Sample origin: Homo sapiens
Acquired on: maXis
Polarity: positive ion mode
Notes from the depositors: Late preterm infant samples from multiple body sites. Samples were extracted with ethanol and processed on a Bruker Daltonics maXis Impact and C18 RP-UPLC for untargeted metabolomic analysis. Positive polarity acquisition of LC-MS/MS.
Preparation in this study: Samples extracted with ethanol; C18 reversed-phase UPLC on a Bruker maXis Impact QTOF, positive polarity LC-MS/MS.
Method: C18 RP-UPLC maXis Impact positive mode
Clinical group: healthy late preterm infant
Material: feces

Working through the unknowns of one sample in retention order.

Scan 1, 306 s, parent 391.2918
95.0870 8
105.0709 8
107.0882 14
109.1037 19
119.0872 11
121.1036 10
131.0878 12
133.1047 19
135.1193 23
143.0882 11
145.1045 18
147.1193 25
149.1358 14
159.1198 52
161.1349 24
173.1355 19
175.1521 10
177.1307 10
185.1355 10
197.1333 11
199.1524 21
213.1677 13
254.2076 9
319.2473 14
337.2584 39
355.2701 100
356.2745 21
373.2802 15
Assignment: Losses from the precursor: H2O to 373.2802, 2 H2O to 355.2701, 3 H2O to 337.2584. Low-mass fragments fit 95.0870 C7H11+.

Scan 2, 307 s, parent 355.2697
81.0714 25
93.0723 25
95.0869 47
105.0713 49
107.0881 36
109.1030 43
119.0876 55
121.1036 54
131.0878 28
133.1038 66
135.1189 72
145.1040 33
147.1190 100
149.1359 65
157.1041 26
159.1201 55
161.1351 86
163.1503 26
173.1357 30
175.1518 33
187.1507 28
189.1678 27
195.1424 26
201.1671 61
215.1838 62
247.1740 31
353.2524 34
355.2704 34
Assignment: Low-mass fragments fit 163.1503 C12H19+, 135.1189 C10H15+, 109.1030 C8H13+, 95.0869 C7H11+, 81.0714 C6H9+. Candidate ion formulas, none certain: C21H39O2S+, score 0.24.

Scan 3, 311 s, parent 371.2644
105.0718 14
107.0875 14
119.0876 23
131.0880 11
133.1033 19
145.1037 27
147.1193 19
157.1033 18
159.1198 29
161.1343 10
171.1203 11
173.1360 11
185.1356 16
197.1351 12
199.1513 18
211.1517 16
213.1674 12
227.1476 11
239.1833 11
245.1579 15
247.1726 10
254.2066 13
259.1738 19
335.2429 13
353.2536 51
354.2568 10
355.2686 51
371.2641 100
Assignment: Losses from the precursor: H2O to 353.2536, 2 H2O to 335.2429. Low-mass fragments fit 107.0875 C8H11+. Candidate ion formulas, none certain: C21H39O3S+, score 0.17.

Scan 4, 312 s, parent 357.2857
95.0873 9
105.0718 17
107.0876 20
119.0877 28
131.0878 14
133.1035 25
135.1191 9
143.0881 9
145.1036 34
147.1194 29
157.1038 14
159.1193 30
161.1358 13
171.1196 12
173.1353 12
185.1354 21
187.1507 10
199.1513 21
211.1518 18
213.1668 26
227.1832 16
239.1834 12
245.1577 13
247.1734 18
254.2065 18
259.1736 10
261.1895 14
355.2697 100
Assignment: Composition C18H37N4O3+; not identified further. A better scan would help confirm this. Much of the strong signal is not assigned to this ion.

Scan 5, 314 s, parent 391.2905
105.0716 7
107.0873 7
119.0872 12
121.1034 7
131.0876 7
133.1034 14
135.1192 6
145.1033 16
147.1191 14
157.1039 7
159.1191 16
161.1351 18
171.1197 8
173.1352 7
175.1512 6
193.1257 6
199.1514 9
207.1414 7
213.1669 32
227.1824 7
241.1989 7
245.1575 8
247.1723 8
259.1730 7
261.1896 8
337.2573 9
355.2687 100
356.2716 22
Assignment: Losses from the precursor: 2 H2O to 355.2687. Low-mass fragments fit 107.0873 C8H11+. Candidate ion formulas, none certain: C21H43O4S+, score 0.21.

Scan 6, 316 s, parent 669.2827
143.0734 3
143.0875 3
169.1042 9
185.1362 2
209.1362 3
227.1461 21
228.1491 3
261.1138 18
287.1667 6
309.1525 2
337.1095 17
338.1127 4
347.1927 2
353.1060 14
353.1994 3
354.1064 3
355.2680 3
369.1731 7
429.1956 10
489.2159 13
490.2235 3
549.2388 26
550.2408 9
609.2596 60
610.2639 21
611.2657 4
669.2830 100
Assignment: Losses from the precursor: C2H4O2 to 609.2596, C6H12O6 to 489.2159.

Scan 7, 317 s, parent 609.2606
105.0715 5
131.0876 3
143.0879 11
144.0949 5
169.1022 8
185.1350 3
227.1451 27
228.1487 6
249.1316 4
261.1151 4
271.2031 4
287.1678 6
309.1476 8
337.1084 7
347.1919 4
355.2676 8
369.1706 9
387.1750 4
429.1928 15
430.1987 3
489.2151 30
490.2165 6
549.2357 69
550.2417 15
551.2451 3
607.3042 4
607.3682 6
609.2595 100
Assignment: Losses from the precursor: C2H4O2 to 549.2357, C6H12O6 to 429.1928.

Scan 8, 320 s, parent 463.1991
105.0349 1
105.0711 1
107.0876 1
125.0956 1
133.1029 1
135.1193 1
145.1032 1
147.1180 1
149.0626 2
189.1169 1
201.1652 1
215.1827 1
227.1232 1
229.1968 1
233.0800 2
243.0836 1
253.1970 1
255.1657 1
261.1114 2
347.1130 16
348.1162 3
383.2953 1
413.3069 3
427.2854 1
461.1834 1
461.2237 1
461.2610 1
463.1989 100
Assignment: Ion formula probably C22H32NaO9+. A better scan would help confirm this.
Peak formulas, by exact mass: 105.0349 = C7H5O+; 105.0711 = C8H9+; 107.0876 = C8H11+; 133.1029 = C10H13+; 145.1032 = C11H13+; 147.1180 = C11H15+; 201.1652 = C15H21+; 227.1232 = C10H20NaO4+; 229.1968 = C17H25+; 253.1970 = C19H25+; 347.1130 = C16H20NaO7+; 463.1989 = precursor
